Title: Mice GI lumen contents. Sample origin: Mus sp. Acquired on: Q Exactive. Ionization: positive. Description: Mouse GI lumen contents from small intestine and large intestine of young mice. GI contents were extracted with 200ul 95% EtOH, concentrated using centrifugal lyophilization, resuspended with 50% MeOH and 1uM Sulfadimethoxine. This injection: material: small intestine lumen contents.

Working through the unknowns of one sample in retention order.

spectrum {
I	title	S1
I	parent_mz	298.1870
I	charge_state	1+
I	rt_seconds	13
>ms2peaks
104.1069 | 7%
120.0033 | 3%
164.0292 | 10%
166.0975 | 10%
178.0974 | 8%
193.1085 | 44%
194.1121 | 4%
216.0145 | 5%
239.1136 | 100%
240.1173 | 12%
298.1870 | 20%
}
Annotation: Assigned ions: 239.1136 C10H15N4O3+, 193.1085 C9H13N4O+, 178.0974 C9H12N3O+, 166.0975 C8H12N3O+. Ion formula probably C13H24N5O3+. Class: Carboxylic acids and derivatives. (p = 0.76).
Possible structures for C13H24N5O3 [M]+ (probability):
Diphthamide, C[N+](C)(C)C(CCc1nc(CC(N)C(=O)O)c[nH]1)C(N)=O: 26%
not listed: 74%

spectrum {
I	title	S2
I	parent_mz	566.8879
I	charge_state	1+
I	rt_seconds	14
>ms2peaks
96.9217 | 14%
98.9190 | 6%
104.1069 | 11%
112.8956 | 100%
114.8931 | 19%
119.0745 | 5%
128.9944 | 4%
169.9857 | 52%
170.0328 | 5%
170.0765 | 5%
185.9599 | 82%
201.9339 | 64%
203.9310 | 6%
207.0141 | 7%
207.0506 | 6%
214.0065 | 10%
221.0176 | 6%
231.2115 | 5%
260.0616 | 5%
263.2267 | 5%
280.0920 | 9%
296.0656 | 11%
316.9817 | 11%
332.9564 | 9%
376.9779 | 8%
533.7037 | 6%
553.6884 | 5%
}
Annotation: Reads as inorganic or metal-containing ion. (p = 0.65)

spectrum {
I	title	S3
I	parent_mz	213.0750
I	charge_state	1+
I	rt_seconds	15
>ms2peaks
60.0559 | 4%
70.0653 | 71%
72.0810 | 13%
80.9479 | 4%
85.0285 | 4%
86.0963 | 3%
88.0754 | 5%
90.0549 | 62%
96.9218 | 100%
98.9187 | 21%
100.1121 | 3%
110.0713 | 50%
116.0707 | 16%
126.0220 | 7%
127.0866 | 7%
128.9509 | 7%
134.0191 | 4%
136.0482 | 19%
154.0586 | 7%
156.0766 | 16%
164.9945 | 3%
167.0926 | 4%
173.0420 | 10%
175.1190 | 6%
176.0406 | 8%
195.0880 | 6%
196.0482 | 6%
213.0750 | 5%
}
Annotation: Peaks explained: 156.0766 C6H10N3O2+, 110.0713 C5H8N3+, 90.0549 C3H8NO2+, 70.0653 C4H8N+. The ion is C6H14KN4O2+. (p = 0.92)

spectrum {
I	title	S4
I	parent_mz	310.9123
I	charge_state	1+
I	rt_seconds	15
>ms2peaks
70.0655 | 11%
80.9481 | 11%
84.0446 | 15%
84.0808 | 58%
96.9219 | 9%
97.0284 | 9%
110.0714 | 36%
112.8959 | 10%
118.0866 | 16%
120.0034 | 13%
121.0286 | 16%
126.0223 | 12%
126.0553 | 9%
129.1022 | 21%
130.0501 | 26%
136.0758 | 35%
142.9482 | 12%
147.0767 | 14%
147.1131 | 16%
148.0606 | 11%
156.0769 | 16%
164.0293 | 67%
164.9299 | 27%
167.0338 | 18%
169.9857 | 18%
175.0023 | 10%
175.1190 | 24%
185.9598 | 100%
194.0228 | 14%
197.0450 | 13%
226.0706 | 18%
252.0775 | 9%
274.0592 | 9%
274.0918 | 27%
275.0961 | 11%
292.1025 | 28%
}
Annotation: Reads as inorganic or metal-containing ion. A better scan would help confirm this. (p = 0.78)

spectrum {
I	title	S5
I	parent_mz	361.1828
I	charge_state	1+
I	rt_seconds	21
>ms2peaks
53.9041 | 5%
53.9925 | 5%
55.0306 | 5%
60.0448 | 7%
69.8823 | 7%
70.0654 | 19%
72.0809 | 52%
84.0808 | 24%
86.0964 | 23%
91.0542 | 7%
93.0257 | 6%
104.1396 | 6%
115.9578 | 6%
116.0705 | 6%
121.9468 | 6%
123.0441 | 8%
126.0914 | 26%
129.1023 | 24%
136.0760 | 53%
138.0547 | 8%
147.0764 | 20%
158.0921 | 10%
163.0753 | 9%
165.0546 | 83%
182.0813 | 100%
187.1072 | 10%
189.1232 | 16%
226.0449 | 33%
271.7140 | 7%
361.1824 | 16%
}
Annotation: Ion formula probably C13H25N6O6+. The call may need more than this one scan. (p = 0.72)

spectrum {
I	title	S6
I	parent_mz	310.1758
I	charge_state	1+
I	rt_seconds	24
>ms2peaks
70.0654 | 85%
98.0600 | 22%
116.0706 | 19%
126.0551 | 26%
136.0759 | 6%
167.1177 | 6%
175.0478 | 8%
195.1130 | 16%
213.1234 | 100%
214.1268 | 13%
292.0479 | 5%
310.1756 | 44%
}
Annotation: Peaks explained: 213.1234 C10H17N2O3+, 126.0551 C6H8NO2+, 70.0654 C4H8N+. [M+H]+ of C15H23N3O4; probably Pro-Pro-Pro, O=C(O)C1CCCN1C(=O)C1CCCN1C(=O)C1CCCN1 or a near isomer. Class: Polypeptides. (p = 0.78).
Possible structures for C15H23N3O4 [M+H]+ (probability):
Pro-Pro-Pro, O=C(O)C1CCCN1C(=O)C1CCCN1C(=O)C1CCCN1: 78%
not listed: 22%

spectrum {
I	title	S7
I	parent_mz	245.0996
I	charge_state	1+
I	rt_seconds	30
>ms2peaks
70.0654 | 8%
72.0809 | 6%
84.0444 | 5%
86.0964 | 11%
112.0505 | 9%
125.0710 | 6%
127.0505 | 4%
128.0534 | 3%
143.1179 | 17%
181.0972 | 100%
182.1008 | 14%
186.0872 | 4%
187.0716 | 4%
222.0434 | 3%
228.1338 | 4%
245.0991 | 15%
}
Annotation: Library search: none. Formula: undetermined. By mass alone: 125.0710 C6H9N2O+, 112.0505 C4H6N3O+, 86.0964 C5H12N+, 72.0809 C4H10N+, 70.0654 C4H8N+.

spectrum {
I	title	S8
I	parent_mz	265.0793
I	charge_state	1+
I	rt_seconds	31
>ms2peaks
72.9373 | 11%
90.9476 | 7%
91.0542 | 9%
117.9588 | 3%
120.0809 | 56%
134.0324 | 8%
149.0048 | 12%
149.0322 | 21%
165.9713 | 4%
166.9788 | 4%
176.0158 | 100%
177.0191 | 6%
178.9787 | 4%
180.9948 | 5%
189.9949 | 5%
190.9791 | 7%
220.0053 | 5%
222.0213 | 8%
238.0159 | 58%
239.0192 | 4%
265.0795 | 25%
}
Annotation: Main product ions: 149.0322 C5H6N2NaO2+, 120.0809 C8H10N+, 91.0542 C7H7+. The ion is C10H14N2NaO5+. Much of the strong signal is not assigned to this ion.

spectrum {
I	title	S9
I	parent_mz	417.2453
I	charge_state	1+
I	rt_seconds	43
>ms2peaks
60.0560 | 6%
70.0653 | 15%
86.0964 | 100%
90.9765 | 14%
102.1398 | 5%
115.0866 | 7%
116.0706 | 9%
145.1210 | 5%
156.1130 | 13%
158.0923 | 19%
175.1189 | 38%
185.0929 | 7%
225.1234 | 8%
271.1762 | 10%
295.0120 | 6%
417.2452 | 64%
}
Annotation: Fragments: 271.1762 C12H23N4O3+, 175.1189 C6H15N4O2+, 158.0923 C6H12N3O2+, 156.1130 C7H14N3O+, 86.0964 C5H12N+, 70.0653 C4H8N+. Likely formula C17H32N6O6 ([M+H]+, ion C17H33N6O6+). Class: Polypeptides. (p = 0.94).
Possible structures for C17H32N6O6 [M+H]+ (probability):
glutamylleucylarginine, CC(C)CC(NC(=O)C(N)CCC(=O)O)C(=O)NC(CCCN=C(N)N)C(=O)O: 9%
CC(C)CC(NC(=O)CCC(N)C(=O)O)C(=O)NC(CCCN=C(N)N)C(=O)O: 6%
leucylglutamylarginine, CC(C)CC(N)C(=O)NC(CCC(=O)O)C(=O)NC(CCCN=C(N)N)C(=O)O: 4%
not listed: 81%

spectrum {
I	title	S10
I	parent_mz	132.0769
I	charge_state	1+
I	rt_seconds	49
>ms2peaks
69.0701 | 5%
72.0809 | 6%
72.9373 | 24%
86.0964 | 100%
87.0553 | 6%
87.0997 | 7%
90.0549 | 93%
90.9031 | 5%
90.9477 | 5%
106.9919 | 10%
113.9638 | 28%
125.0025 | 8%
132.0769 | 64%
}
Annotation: Assigned ions: 90.0549 C3H8NO2+, 87.0553 C3H7N2O+. The ion is C4H10N3O2+.

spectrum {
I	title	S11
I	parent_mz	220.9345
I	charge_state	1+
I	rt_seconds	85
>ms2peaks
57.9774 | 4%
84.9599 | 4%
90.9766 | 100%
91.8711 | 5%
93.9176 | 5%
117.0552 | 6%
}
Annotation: Reads as inorganic or metal-containing ion. (p = 0.65)

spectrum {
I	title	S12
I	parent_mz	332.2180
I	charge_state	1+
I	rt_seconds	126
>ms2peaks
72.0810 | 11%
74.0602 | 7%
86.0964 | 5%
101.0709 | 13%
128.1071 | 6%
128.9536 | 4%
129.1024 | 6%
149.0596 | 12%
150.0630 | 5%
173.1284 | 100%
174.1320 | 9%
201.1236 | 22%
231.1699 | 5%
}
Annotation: Fragments: 201.1236 C9H17N2O3+, 173.1284 C8H17N2O2+. Likely formula C15H29N3O5 ([M+H]+, ion C15H30N3O5+). (p = 0.98).
Possible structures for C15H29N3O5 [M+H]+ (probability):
Thr-Val-Leu, CC(C)CC(NC(=O)C(NC(=O)C(N)C(C)O)C(C)C)C(=O)O: 21%
Thr-Val-Ile, CCC(C)C(NC(=O)C(NC(=O)C(N)C(C)O)C(C)C)C(=O)O: 9%
not listed: 70%

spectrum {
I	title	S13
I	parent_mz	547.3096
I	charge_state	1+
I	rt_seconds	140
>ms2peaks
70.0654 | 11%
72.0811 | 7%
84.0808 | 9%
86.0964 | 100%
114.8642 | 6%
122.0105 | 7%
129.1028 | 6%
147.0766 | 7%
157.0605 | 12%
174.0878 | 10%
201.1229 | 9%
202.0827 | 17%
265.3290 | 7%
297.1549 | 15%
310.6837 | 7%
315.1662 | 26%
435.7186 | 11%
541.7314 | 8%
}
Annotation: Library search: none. Formula: undetermined. By mass alone: 157.0605 C6H9N2O3+, 86.0964 C5H12N+, 84.0808 C5H10N+, 72.0811 C4H10N+, 70.0654 C4H8N+. Often a marker: 86.0964 (leucine or isoleucine immonium); isomers are possible.

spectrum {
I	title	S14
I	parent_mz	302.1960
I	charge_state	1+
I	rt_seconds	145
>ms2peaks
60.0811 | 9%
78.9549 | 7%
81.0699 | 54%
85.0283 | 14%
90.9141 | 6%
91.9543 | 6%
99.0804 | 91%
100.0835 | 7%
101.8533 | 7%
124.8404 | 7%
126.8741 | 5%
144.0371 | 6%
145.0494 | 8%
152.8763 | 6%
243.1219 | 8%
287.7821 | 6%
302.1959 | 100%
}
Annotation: Likely formula C15H27NO5 ([M+H]+, ion C15H28NO5+). (p = 0.71)

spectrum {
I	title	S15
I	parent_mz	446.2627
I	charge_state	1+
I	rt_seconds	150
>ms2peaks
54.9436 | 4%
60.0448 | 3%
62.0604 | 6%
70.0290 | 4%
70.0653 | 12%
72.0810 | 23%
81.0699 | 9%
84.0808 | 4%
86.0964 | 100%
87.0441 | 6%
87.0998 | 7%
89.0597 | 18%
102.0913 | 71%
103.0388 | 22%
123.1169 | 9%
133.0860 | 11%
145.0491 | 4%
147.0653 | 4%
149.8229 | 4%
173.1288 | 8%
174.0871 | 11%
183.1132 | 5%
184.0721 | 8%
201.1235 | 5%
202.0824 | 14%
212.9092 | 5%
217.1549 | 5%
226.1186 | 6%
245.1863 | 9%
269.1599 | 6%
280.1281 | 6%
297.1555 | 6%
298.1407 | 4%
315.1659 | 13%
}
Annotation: Assigned ions: 102.0913 C5H12NO+, 86.0964 C5H12N+. Likely formula C19H35N5O7 ([M+H]+, ion C19H36N5O7+). (p = 0.77)

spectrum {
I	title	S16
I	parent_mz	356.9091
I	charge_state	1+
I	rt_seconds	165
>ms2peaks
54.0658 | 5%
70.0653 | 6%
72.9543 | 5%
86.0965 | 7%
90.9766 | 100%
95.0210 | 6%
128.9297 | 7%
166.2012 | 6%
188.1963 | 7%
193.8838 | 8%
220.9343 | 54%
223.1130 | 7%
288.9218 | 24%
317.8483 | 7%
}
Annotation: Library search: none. Formula: undetermined. By mass alone: 86.0965 C5H12N+, 70.0653 C4H8N+.
